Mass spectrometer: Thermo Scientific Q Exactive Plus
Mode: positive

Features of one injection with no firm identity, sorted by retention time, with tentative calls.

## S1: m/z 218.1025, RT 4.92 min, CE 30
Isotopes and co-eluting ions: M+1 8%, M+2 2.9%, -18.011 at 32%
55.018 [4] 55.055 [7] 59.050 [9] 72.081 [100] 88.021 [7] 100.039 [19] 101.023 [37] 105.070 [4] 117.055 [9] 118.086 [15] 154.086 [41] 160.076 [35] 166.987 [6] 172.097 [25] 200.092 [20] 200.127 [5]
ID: Likely 2-(3-carboxypropanoylamino)-3-methylbutanoic acid, CC(C)C(NC(=O)CCC(=O)O)C(=O)O (C9H15NO5, [M+H]+). Class: Carboxylic acids and derivatives.
Annotated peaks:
- 200.092 = C9H14NO4+ loss of H2O
- 172.097 = C8H14NO3+ loss of CH2O2
- 154.086 = C8H12NO2+ loss of CH2O2 + H2O
- 118.086 = C5H12NO2+
- 117.055 = C5H9O3+
- 105.070 = C8H9+
- 101.023 = C4H5O3+
- 100.039 = C4H6NO2+
- 72.081 = C4H10N+ valine immonium
- 59.050 = C3H7O+
- 55.055 = C4H7+
- 55.018 = C3H3O+
Chance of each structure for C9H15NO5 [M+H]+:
- 2-(3-carboxypropanoylamino)-3-methylbutanoic acid, CC(C)C(NC(=O)CCC(=O)O)C(=O)O 0.71
- something else 0.29

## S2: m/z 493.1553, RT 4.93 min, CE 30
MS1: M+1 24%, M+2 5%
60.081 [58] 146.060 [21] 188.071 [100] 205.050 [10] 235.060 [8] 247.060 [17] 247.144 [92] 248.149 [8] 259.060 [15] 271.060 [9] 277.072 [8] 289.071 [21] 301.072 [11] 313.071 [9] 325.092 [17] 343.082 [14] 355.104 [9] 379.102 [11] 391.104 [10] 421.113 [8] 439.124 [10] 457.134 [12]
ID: Precursor loses 2 H2O to 457.134, 3 H2O to 439.124. Low-mass fragments fit 60.081 C3H10N+.

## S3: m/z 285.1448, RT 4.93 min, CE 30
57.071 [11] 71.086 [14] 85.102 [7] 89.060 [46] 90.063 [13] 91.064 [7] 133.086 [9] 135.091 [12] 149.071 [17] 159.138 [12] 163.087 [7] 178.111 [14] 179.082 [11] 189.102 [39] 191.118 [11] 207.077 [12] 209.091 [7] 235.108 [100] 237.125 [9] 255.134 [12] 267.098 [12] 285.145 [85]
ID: Likely formula C13H20N2O5 ([M+H]+, ion C13H21N2O5+). A better scan would help confirm this. The spectrum may be mixed.
Annotated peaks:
- 285.145 = C13H21N2O5+ (precursor)
- 255.134 = C12H19N2O4+ loss of CH2O
- 235.108 = C12H15N2O3+ loss of CH6O2
- 209.091 = C10H13N2O3+ loss of C3H8O2
- 207.077 = C10H11N2O3+ loss of C3H10O2
- 191.118 = C11H15N2O+ loss of C2H6O4
- 189.102 = C11H13N2O+ loss of C2H8O4
- 179.082 = C9H11N2O2+
- 178.111 = C10H14N2O+•
- 163.087 = C9H11N2O+
- 159.138 = C9H19O2+
- 149.071 = C8H9N2O+
- 135.091 = C8H11N2+
- 89.060 = C4H9O2+
- 85.102 = C6H13+
- 71.086 = C5H11+
- 57.071 = C4H9+

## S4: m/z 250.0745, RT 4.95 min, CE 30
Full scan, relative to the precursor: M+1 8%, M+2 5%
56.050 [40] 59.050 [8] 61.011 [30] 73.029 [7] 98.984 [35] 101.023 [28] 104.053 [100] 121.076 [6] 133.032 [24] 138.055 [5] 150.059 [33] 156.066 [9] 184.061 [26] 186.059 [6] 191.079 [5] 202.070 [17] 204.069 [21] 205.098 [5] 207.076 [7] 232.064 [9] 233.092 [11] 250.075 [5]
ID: Likely N-succinyl methionine, CSCCC(NC(=O)CCC(=O)O)C(=O)O (C9H15NO5S, [M+H]+). Class: Carboxylic acids and derivatives.
Annotated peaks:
- 250.075 = C9H16NO5S+ (precursor)
- 232.064 = C9H14NO4S+ loss of H2O
- 204.069 = C8H14NO3S+ loss of CH2O2
- 202.070 = C8H12NO5+ loss of CH4S
- 186.059 = C8H12NO2S+ loss of CH2O2 + H2O
- 184.061 = C8H10NO4+ loss of CH6OS
- 156.066 = C7H10NO3+ loss of C2H6O2S
- 150.059 = C5H12NO2S+
- 138.055 = C7H8NO2+
- 133.032 = C5H9O2S+
- 104.053 = C4H10NS+
- 101.023 = C4H5O3+
- 73.029 = C3H5O2+
- 61.011 = C2H5S+
- 59.050 = C3H7O+
- 56.050 = C3H6N+
Chance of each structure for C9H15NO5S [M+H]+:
- N-succinyl methionine, CSCCC(NC(=O)CCC(=O)O)C(=O)O 0.74
- something else 0.26

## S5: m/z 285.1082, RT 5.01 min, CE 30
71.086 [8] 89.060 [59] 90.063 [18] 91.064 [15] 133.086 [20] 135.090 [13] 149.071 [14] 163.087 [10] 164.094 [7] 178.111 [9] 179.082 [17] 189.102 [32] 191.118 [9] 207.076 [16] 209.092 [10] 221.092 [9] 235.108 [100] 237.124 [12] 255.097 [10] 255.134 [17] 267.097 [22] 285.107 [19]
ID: Tentative composition C12H17N2O6+. The spectrum may be mixed.
Annotated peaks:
- 285.107 = C12H17N2O6+ (precursor)
- 267.097 = C12H15N2O5+ loss of H2O
- 255.097 = C11H15N2O5+ loss of CH2O
- 221.092 = C11H13N2O3+ loss of CH2O2 + H2O
- 209.092 = C10H13N2O3+ loss of C2H4O3
- 207.076 = C10H11N2O3+ loss of C2H6O3
- 189.102 = C11H13N2O+ loss of CH4O5
- 179.082 = C9H11N2O2+
- 163.087 = C9H11N2O+
- 149.071 = C8H9N2O+
- 89.060 = C4H9O2+
- 71.086 = C5H11+

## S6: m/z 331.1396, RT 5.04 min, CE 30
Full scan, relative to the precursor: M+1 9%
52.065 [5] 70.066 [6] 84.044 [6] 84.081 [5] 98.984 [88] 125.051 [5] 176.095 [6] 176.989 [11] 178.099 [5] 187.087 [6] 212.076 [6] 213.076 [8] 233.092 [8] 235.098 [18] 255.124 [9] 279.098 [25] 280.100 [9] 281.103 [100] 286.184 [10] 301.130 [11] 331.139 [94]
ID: Precursor loses CH2O to 301.130. Low-mass fragments fit 84.081 C5H10N+, 84.044 C4H6NO+, 70.066 C4H8N+.

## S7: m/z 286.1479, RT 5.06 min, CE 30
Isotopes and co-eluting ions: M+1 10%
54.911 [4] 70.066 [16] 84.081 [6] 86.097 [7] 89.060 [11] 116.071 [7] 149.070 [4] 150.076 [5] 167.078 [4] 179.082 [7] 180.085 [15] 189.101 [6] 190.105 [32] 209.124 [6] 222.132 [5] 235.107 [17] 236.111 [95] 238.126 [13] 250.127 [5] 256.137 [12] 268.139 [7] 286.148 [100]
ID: Precursor loses CH2O to 256.137. Low-mass fragments fit 116.071 C5H10NO2+, 89.060 C4H9O2+, 86.097 C5H12N+, 84.081 C5H10N+, 70.066 C4H8N+. Often a marker: 70.066 (proline immonium); isomers are possible.

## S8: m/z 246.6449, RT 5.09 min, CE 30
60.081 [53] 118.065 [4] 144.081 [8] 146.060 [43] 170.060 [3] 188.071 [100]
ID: No annotation. The spectrum may be mixed.

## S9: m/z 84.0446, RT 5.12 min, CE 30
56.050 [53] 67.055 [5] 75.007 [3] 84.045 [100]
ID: Likely formula C4H5NO ([M+H]+, ion C4H6NO+). A better scan would help confirm this. The spectrum may be mixed.
Annotated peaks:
- 84.045 = C4H6NO+ (precursor)
- 56.050 = C3H6N+ loss of CO

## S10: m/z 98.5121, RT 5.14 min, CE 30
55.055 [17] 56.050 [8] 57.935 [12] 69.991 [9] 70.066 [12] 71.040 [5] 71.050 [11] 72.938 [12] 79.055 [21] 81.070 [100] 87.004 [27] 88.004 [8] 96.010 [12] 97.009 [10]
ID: Unassigned.

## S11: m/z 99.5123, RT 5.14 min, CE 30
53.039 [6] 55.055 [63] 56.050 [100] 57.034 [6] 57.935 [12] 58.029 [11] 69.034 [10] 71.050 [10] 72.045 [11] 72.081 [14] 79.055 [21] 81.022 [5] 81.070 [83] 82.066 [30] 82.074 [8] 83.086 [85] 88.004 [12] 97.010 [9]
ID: No confident match or formula. The spectrum may be mixed.

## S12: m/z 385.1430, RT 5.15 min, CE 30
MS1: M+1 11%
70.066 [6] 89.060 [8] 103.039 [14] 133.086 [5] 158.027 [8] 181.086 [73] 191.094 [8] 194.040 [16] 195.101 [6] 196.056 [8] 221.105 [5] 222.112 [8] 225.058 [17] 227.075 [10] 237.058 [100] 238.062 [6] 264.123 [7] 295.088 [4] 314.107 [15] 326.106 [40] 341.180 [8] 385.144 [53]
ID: Likely formula C17H24N2O6S ([M+H]+, ion C17H25N2O6S+).
Annotated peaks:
- 385.144 = C17H25N2O6S+ (precursor)
- 326.106 = C15H20NO5S+ loss of C2H5NO
- 314.107 = C14H20NO5S+ loss of C3H5NO
- 264.123 = C14H18NO4+
- 237.058 = C12H13O3S+
- 227.075 = C11H15O3S+
- 225.058 = C11H13O3S+
- 222.112 = C12H16NO3+
- 195.101 = C11H15O3+
- 194.040 = C10H10O2S+•
- 181.086 = C10H13O3+
- 158.027 = C6H8NO2S+
- 103.039 = C4H7O3+
- 89.060 = C4H9O2+
- 70.066 = C4H8N+

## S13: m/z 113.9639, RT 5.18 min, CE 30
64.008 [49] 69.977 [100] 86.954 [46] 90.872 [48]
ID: Likely inorganic or metal-containing ion. The spectrum may be mixed.

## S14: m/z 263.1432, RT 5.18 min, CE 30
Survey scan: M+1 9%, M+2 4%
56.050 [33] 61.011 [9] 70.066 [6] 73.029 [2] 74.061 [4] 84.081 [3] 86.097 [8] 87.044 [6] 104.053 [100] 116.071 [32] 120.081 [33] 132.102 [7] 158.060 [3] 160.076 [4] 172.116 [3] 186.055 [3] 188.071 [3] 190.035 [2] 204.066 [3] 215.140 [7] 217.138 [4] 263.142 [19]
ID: Likely formula C11H22N2O3S ([M+H]+, ion C11H23N2O3S+). Class: Carboxylic acids and derivatives.
Annotated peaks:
- 263.142 = C11H23N2O3S+ (precursor)
- 215.140 = C10H19N2O3+ loss of CH4S
- 132.102 = C6H14NO2+
- 120.081 = C8H10N+
- 116.071 = C5H10NO2+
- 104.053 = C4H10NS+
- 87.044 = C4H7O2+
- 86.097 = C5H12N+
- 74.061 = C3H8NO+
- 70.066 = C4H8N+
- 61.011 = C2H5S+
- 56.050 = C3H6N+
Chance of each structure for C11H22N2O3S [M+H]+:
- methionylisoleucine, CCC(C)C(NC(=O)C(N)CCSC)C(=O)O 0.30
- Met-Leu, CSCCC(N)C(=O)NC(CC(C)C)C(=O)O 0.17
- something else 0.53

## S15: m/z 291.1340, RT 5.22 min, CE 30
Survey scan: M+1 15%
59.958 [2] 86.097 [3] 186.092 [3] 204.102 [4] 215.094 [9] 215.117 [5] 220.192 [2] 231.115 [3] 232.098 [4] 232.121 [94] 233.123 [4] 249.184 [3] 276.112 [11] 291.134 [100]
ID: Tentative composition C15H19N2O4+.
Annotated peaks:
- 291.134 = C15H19N2O4+ (precursor)
- 232.121 = C13H16N2O2+•
- 232.098 = C13H14NO3+ loss of C2H5NO
- 215.117 = C13H15N2O+ loss of C2H4O3
- 204.102 = C12H14NO2+ loss of C3H5NO2

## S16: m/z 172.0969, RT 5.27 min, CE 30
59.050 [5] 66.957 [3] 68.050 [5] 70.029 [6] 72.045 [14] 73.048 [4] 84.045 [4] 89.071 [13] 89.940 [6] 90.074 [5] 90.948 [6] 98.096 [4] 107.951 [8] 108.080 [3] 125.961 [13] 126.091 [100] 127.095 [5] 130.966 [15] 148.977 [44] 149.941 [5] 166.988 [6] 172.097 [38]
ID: Tentative composition C8H14NO3+. This ion alone may not settle the call. The spectrum may be mixed.
Annotated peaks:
- 172.097 = C8H14NO3+ (precursor)
- 126.091 = C7H12NO+ loss of CH2O2
- 72.045 = C3H6NO+
- 70.029 = C3H4NO+
- 68.050 = C4H6N+
- 59.050 = C3H7O+

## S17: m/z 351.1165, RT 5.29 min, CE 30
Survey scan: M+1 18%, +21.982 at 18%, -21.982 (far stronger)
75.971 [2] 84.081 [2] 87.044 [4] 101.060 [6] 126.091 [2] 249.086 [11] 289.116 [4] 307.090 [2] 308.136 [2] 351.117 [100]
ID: Likely formula C14H20N2O7 ([M+Na]+, ion C14H20N2NaO7+). This ion alone may not settle the call.
Annotated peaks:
- 351.117 = C14H20N2NaO7+ (precursor)
- 307.090 = C12H16N2NaO6+ loss of C2H4O
- 289.116 = C13H18N2NaO4+ loss of CH2O3
- 249.086 = C10H14N2NaO4+
- 126.091 = C7H12NO+
- 101.060 = C5H9O2+
- 87.044 = C4H7O2+
- 84.081 = C5H10N+

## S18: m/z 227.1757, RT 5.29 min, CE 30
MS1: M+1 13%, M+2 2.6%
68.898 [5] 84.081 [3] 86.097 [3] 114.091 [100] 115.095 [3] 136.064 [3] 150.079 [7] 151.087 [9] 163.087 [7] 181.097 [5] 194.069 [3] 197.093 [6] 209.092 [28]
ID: Tentative composition C12H23N2O2+.
Annotated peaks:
- 114.091 = C6H12NO+

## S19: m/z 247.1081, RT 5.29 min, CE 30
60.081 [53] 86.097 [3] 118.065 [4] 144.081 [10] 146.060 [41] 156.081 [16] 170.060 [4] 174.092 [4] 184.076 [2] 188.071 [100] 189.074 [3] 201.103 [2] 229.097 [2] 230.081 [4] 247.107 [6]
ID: Likely formula C13H14N2O3 ([M+H]+, ion C13H15N2O3+). The spectrum may be mixed.
Annotated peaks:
- 247.107 = C13H15N2O3+ (precursor)
- 230.081 = C13H12NO3+ loss of NH3
- 188.071 = C11H10NO2+ loss of C2H5NO
- 170.060 = C11H8NO+ loss of C2H7NO2
- 156.081 = C11H10N+ loss of C2H5NO3
- 146.060 = C9H8NO+
- 144.081 = C10H10N+
- 118.065 = C8H8N+
- 60.081 = C3H10N+

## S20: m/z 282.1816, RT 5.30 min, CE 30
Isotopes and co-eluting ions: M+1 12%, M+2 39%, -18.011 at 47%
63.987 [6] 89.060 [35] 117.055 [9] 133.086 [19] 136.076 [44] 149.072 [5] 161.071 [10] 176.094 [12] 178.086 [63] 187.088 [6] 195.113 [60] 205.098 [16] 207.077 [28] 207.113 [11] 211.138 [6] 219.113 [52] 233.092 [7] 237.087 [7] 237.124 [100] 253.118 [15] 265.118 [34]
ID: Composition C14H24N3O3+; not identified further. A better scan would help confirm this.
Annotated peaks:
- 237.124 = C12H17N2O3+ loss of C2H7N
- 219.113 = C12H15N2O2+ loss of C2H9NO
- 207.113 = C11H15N2O2+ loss of C3H9NO
- 205.098 = C11H13N2O2+ loss of C3H11NO
- 195.113 = C10H15N2O2+ loss of C4H9NO
- 178.086 = C10H12NO2+
- 176.094 = C10H12N2O+•
- 136.076 = C8H10NO+
- 117.055 = C5H9O3+

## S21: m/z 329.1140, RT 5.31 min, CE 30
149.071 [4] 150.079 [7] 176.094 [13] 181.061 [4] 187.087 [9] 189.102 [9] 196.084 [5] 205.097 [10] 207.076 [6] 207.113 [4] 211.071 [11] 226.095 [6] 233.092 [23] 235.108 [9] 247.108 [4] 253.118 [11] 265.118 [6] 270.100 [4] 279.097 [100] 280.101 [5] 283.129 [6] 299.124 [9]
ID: Ranked ion formulas (unconfirmed): C17H17N2O5+ 0.20. The spectrum may be mixed.

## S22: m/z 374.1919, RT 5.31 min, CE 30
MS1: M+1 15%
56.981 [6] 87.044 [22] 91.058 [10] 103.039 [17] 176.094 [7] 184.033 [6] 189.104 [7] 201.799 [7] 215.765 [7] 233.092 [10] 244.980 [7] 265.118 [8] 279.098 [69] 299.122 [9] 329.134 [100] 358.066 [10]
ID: Precursor loses C2H7N to 329.134. Low-mass fragments fit 103.039 C4H7O3+, 87.044 C4H7O2+.
